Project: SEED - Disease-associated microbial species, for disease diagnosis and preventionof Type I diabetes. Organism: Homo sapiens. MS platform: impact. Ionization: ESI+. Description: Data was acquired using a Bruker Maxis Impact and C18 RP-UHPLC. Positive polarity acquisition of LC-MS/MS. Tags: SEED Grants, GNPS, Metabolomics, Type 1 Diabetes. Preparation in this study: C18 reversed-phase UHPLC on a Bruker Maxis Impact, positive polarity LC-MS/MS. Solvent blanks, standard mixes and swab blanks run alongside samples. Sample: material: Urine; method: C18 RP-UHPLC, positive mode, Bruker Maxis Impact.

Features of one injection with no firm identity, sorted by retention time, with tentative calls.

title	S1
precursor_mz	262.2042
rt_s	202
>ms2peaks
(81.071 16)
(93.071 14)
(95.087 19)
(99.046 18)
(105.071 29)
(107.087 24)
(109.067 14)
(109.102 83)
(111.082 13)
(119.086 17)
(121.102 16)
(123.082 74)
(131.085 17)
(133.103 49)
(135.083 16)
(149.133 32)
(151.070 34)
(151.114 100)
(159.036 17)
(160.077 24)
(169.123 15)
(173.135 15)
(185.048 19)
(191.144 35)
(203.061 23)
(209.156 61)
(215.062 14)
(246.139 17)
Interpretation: Peaks explained: 209.156 C13H21O2+, 151.114 C10H15O+, 123.082 C8H11O+, 109.102 C8H13+. Likely formula C13H24O4 ([M+NH4]+, ion C13H28NO4+). Estimated probability 0.83.

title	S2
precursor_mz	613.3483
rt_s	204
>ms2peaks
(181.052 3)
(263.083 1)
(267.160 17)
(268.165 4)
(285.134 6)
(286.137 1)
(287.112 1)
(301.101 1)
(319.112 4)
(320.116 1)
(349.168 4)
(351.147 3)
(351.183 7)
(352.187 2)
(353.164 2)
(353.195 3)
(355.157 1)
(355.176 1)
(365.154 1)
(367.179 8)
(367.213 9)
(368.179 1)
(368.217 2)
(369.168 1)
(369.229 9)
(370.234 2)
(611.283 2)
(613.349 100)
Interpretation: Ion formula probably C26H54NaO14+. Another ion of the same compound would help confirm this.

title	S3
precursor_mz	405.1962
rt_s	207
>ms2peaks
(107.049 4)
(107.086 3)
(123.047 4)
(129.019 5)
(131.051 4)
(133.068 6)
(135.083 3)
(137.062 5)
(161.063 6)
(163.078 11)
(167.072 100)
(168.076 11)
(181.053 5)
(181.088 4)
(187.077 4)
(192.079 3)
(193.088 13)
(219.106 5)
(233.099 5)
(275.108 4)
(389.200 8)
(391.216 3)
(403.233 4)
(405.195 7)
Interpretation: Composition C22H29O7+; not identified further. This scan alone may not settle the call. Estimated probability 0.96.
Chance of each structure: COc1cc(CCC(=O)CC(O)CCc2cc(OC)c(O)c(OC)c2)ccc1O as [M+H]+: 0.08; 5,5'-Dimethoxysecoisolariciresinol, COc1cc(CC(CO)C(CO)Cc2cc(OC)c(O)c(OC)c2)cc(OC)c1O as [M+H-H2O]+: 0.03; COc1cc(CC(O)C(O)CC(O)CCc2cc(OC)c(O)c(OC)c2)ccc1O as [M+H-H2O]+: 0.03; something else: 0.86

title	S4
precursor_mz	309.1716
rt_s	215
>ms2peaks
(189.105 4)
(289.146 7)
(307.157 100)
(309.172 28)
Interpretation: Ion formula probably C15H26NaO5+. This scan alone may not settle the call. Some main peaks are unassigned, so the spectrum may be mixed.

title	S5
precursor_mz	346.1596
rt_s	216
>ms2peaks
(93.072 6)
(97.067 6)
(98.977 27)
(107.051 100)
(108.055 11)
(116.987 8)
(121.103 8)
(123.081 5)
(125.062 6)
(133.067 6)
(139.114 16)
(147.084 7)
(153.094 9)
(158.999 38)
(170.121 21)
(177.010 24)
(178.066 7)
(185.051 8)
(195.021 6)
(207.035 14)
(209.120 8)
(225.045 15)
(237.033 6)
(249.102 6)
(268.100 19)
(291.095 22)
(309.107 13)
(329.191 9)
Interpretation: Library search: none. No confident formula. Fragments with one fitting formula: 139.114 C9H15O+, 121.103 C9H13+, 97.067 C6H9O+, 93.072 C7H9+.

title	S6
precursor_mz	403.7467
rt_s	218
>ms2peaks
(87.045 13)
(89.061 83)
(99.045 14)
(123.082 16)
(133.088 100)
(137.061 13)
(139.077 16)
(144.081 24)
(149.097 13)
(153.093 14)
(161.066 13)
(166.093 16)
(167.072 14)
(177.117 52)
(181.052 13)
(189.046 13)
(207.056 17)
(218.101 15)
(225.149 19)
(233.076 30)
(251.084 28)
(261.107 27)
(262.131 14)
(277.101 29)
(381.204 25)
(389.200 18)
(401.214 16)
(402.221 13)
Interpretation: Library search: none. No confident formula. Fragments with one fitting formula: 123.082 C8H11O+, 89.061 C4H9O2+, 87.045 C4H7O2+.

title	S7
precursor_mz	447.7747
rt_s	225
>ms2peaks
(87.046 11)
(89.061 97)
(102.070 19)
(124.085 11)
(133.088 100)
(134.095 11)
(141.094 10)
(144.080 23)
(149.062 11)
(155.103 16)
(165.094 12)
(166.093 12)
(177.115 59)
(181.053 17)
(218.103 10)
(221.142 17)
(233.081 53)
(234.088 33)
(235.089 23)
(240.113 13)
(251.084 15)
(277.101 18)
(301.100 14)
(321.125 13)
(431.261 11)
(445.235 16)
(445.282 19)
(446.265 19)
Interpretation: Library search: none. No confident formula. Fragments with one fitting formula: 89.061 C4H9O2+, 87.046 C4H7O2+.

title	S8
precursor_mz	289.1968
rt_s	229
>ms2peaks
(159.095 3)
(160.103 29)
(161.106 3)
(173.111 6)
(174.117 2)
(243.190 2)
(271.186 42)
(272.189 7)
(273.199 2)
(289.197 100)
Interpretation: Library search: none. Candidate ion formulas, none certain: C14H29N2O2S+, score 0.54. The first would be C14H28N2O2S as [M+H]+. Assuming C14H29N2O2S+: fragments: 271.186 C14H27N2OS+, 243.190 C13H27N2S+, 173.111 C8H17N2S+, 159.095 C7H15N2S+. Losses from the precursor: H2O to 271.186.

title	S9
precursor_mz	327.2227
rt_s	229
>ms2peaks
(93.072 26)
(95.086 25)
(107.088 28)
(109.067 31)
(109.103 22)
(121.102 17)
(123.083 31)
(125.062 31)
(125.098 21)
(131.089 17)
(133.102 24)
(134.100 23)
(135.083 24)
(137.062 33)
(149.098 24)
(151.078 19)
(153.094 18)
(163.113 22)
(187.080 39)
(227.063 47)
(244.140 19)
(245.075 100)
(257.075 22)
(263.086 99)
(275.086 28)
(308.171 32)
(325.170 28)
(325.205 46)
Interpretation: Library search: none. No confident formula. Fragments with one fitting formula: 109.103 C8H13+, 95.086 C7H11+.

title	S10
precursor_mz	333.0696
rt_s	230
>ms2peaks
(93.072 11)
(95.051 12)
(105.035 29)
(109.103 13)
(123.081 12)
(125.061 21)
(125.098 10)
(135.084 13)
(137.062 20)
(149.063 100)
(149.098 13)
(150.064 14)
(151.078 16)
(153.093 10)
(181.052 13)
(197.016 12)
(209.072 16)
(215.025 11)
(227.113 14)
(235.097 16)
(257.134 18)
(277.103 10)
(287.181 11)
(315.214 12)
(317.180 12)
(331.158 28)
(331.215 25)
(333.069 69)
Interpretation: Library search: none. No confident formula. Fragments with one fitting formula: 109.103 C8H13+, 95.051 C6H7O+.

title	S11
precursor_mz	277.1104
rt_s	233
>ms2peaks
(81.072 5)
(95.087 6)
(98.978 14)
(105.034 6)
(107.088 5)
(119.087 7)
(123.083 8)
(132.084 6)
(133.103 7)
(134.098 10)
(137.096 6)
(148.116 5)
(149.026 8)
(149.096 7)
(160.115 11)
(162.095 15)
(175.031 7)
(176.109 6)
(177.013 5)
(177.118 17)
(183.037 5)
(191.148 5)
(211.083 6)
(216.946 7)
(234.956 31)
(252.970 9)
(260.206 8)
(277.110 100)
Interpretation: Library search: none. No confident formula. Fragments with one fitting formula: 95.087 C7H11+.

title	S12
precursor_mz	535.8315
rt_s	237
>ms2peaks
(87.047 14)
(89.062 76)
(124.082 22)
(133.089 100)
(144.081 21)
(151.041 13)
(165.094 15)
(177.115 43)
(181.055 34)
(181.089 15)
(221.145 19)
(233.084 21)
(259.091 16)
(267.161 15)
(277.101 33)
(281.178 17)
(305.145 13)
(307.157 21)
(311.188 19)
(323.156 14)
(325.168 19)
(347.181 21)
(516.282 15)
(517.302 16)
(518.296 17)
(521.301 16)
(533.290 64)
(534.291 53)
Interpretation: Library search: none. No confident formula. Fragments with one fitting formula: 89.062 C4H9O2+.

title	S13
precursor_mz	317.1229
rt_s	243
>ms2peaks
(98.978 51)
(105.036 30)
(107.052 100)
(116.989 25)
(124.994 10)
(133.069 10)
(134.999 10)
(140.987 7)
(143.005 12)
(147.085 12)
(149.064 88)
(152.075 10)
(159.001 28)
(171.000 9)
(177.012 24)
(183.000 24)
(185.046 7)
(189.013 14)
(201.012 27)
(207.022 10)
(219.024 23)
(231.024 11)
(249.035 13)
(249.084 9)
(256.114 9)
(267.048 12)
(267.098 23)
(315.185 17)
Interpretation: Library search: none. No confident formula.

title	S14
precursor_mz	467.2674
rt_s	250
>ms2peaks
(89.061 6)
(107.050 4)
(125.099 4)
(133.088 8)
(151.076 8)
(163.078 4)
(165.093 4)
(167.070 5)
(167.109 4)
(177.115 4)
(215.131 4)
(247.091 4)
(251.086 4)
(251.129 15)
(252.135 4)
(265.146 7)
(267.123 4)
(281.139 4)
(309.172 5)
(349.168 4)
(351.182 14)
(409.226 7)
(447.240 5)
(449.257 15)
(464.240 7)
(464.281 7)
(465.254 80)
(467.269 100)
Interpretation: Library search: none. Candidate ion formulas, none certain: C25H39O8+, score 0.76; C26H35N4O4+, score 0.17. The first would be C25H38O8 as [M+H]+. Assuming C25H39O8+: fragments: 449.257 C25H37O7+, 351.182 C19H27O6+, 251.129 C14H19O4+, 151.076 C9H11O2+. Losses from the precursor: H2O to 449.257.

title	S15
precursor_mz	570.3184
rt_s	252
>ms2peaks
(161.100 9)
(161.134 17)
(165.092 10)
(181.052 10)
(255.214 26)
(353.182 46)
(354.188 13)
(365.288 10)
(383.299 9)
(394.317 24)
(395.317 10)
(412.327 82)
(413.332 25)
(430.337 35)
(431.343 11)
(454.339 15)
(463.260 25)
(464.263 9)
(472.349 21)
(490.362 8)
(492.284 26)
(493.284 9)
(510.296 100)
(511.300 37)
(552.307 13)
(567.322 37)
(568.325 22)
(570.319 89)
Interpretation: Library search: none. No confident formula. Losses from the precursor: H2O to 552.307, C2H4O2 to 510.296.

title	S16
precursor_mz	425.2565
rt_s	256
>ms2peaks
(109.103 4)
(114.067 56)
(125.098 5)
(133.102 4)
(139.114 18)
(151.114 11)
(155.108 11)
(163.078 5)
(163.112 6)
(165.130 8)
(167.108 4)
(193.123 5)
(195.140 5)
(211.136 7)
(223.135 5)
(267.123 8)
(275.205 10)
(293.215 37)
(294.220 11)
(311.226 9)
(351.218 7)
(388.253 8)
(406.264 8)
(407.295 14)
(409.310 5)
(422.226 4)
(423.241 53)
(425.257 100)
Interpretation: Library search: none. No confident formula. Losses from the precursor: C5H8O4 to 293.215. Fragments with one fitting formula: 151.114 C10H15O+, 109.103 C8H13+.

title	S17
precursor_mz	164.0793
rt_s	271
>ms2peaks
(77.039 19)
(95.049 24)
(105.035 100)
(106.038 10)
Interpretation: Composition C10H11O2+; not identified further. The selected precursor is its M+1 isotope peak. Estimated probability 0.96.

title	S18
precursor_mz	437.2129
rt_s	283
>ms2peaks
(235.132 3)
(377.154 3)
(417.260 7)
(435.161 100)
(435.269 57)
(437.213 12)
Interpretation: Ion formula probably C21H34NaO8+. Another ion of the same compound would help confirm this. Some main peaks are unassigned, so the spectrum may be mixed.

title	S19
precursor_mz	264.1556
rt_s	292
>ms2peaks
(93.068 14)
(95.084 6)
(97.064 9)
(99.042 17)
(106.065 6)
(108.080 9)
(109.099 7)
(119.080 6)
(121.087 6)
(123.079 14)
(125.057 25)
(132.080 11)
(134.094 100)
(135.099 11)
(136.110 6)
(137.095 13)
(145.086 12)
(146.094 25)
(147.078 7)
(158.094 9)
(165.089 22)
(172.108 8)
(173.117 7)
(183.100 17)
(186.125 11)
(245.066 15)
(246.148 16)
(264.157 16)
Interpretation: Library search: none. Candidate ion formulas, none certain: C10H22N3O5+, score 0.68. The first would be C10H21N3O5 as [M+H]+. Assuming C10H22N3O5+: fragment formulas: 246.148 C10H20N3O4+, 186.125 C8H16N3O2+, 145.086 C7H13O3+, 137.095 C9H13O+, 125.057 C2H9N2O4+, 93.068 C2H9N2O2+.
